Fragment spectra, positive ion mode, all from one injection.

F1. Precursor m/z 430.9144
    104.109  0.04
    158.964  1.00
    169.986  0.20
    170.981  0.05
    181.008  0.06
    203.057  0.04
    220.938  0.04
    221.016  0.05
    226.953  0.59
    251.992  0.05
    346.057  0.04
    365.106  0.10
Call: Likely inorganic or metal-containing ion. Estimated probability 0.65. tR 0.2 min.

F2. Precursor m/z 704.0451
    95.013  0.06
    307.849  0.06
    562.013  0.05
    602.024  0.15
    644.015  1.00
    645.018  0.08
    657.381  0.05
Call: Low-mass fragments fit 95.013 C5H3O2+. tR 0.7 min.

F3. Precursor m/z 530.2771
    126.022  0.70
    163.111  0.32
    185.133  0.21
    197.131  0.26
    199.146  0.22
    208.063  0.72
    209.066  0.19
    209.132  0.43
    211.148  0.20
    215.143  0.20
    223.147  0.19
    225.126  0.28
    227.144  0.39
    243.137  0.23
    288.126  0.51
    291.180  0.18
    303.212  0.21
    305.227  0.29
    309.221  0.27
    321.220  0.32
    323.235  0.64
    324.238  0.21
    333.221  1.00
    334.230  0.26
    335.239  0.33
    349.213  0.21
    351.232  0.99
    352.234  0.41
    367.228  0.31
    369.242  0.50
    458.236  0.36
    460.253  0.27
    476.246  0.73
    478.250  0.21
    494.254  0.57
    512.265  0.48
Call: Precursor loses 3 H2O to 476.246. Assigned ions: 476.246 C26H38NO5S+, 351.232 C24H31O2+, 333.221 C24H29O+. C26H44NO8S+; most likely C26H43NO8S as [M+H]+. No structure assigned. Class: Steroids and steroid derivatives. Estimated probability 0.83. tR 3.6 min.
Chance of each structure for C26H43NO8S [M+H]+: CC(C=CC(=O)NCCS(=O)(=O)O)C1CCC2C3C(O)C(O)C4CC(O)CCC4(C)C3CC(O)C12C 16%; something else 84%

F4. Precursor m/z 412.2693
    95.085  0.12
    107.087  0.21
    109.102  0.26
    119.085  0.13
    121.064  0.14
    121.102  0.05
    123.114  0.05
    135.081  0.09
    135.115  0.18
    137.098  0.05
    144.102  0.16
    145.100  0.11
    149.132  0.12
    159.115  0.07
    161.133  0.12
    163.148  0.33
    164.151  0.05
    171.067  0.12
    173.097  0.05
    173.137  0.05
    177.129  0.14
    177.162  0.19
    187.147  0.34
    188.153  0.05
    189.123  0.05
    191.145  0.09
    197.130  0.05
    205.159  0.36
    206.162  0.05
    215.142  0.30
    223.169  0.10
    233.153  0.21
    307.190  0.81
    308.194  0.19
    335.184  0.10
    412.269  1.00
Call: Low-mass fragments fit 163.148 C12H19+, 149.132 C11H17+, 144.102 C7H14NO2+, 119.085 C9H11+, 95.085 C7H11+. tR 4.2 min.

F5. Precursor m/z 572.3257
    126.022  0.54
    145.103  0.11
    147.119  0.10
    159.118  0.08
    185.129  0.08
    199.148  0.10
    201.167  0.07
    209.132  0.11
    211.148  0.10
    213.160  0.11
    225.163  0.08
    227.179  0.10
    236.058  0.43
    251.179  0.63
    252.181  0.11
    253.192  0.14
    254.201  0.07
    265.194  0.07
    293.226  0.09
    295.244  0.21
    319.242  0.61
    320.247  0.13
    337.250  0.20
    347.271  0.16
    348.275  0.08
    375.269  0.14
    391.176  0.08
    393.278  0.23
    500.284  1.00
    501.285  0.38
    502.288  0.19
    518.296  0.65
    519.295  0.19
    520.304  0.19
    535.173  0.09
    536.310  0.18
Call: Precursor loses 3 H2O to 518.296. Fragments: 500.284 C29H42NO4S+, 251.179 C19H23+, 126.022 C2H8NO3S+. The ion is C29H50NO8S+. tR 4.5 min.

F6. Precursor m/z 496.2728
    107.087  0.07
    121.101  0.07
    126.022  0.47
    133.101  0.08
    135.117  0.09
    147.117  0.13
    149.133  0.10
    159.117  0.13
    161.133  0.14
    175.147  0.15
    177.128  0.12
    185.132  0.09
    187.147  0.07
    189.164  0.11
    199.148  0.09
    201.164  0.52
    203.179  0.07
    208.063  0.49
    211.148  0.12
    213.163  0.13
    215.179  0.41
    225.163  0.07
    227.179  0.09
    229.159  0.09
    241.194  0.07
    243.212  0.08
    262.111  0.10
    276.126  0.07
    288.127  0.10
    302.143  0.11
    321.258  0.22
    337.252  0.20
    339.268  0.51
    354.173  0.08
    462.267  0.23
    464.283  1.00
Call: Tentative composition C26H42NO6S+. This ion alone may not settle the call. Estimated probability 0.63. tR 4.5 min.

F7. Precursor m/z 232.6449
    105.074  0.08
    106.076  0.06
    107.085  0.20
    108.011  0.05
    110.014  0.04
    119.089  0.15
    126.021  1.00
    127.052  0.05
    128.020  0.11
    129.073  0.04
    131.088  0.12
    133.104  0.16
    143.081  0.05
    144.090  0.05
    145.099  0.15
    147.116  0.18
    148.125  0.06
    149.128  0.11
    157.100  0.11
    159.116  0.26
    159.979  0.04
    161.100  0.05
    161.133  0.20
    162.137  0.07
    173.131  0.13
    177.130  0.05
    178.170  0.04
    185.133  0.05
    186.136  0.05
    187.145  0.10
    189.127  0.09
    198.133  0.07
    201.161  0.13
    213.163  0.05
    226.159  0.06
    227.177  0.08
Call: No annotation. tR 4.6 min.

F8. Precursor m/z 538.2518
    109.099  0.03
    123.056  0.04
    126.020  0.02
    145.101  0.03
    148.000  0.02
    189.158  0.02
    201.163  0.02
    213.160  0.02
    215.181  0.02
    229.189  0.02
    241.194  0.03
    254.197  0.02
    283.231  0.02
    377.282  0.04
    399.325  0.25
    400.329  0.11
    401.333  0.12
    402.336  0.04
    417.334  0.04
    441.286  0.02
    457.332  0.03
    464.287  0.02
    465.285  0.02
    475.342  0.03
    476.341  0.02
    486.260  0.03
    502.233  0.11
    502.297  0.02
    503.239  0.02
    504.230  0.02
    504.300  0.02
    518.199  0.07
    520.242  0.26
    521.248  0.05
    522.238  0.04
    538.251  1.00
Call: Precursor loses H2O to 520.242. Low-mass fragments fit 145.101 C11H13+, 123.056 C6H7N2O+. tR 4.7 min.

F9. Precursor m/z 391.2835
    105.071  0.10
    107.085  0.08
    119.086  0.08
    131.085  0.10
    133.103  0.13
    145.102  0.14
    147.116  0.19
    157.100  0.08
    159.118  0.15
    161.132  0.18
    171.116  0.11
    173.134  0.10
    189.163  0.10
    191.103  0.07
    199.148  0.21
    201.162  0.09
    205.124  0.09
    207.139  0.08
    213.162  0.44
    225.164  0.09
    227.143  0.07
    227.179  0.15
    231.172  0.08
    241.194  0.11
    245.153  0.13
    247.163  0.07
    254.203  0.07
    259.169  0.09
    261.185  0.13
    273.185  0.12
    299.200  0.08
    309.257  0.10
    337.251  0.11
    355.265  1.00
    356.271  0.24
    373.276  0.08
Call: Precursor loses 3 H2O to 337.251. Fragments: 227.179 C17H23+, 199.148 C15H19+, 161.132 C12H17+. The ion is C24H39O4+. tR 4.9 min.

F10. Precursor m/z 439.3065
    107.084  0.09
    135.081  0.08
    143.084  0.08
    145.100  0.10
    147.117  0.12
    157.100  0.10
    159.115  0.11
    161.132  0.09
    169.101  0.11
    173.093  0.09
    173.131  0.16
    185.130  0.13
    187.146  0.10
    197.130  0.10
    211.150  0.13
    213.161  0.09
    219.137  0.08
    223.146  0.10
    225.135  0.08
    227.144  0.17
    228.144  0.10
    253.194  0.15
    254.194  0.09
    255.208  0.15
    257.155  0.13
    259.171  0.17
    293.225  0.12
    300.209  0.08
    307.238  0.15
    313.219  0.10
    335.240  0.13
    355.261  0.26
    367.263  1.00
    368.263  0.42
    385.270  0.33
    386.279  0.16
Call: Low-mass fragments fit 169.101 C13H13+, 161.132 C12H17+, 147.117 C11H15+, 135.081 C9H11O+. tR 5.0 min.

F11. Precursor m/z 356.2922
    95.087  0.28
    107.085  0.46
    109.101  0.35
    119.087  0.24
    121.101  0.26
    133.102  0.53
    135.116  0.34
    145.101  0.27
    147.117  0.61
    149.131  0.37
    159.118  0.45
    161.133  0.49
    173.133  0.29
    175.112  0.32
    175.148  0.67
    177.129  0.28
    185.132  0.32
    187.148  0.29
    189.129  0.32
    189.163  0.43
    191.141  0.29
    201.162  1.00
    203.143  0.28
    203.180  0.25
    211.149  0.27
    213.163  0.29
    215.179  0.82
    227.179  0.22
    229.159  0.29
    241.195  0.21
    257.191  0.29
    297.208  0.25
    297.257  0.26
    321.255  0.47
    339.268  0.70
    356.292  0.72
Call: Precursor loses H2O + NH3 to 321.255. Low-mass fragments fit 147.117 C11H15+, 145.101 C11H13+, 121.101 C9H13+, 109.101 C8H13+, 107.085 C8H11+. tR 5.0 min.

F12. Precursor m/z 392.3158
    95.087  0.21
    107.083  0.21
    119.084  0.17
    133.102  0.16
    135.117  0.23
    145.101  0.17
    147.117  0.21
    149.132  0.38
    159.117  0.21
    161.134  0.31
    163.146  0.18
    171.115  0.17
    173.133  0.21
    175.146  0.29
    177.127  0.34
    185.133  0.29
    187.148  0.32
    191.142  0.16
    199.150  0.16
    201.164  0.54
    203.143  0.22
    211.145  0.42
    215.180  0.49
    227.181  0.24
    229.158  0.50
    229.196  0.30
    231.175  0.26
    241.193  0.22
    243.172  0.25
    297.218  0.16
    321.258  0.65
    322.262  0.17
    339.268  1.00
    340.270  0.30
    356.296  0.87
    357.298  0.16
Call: The ion is C24H42NO3+. This scan alone may not settle the call. tR 5.1 min.

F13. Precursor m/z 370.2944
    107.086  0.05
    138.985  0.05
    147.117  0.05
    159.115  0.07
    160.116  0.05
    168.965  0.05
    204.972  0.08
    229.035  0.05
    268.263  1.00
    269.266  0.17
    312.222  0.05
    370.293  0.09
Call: Tentative formulas, best first: C21H40NO4+, score 0.39. tR 5.3 min.

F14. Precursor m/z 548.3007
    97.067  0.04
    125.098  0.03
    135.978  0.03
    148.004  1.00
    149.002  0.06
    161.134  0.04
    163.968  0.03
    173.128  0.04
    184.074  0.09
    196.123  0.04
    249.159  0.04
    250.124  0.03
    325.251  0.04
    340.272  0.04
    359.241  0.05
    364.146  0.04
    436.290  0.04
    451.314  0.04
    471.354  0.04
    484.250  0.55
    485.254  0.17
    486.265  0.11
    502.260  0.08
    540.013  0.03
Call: Main product ions: 502.260 C26H41NNaO5S+, 148.004 C2H7NNaO3S+. Tentative composition C28H47NNaO6S+. Estimated probability 0.56. tR 5.3 min.
Chance of each structure for C28H47NO6S [M+Na]+: CC(CCC=CC(=O)NCCS(=O)(=O)O)C1CCC2C3C(O)CC4CC(O)CCC4(C)C3CCC12C 10%; something else 90%

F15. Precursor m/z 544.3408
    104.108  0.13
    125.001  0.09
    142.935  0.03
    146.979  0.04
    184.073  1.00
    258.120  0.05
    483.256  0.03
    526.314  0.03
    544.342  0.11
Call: C28H51NO7P+; most likely C28H50NO7P as [M+H]+. No structure assigned. Class: Glycerophospholipids. This scan alone may not settle the call. Estimated probability 0.73. tR 5.7 min.

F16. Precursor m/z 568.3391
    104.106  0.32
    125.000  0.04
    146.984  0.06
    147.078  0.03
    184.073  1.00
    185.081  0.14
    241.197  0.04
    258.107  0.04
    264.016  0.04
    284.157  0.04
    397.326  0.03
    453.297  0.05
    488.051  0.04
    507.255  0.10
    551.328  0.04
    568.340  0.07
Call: Main product ions: 185.081 C9H13O4+, 184.073 C5H15NO4P+, 104.106 C5H14NO+. Likely the lipid LPC 22:6 (C30H50NO7P, [M+H]+). Estimated probability 0.80. tR 5.7 min.

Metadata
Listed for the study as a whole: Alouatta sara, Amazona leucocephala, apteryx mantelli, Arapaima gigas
Instrument: maXis
Sample: method: positive ESI, C18, maXis qTOF; order: suliformes; material: gall bladder; extract: methanol (100%)
Title: BileAcid - AnimalExtracts 88 positive
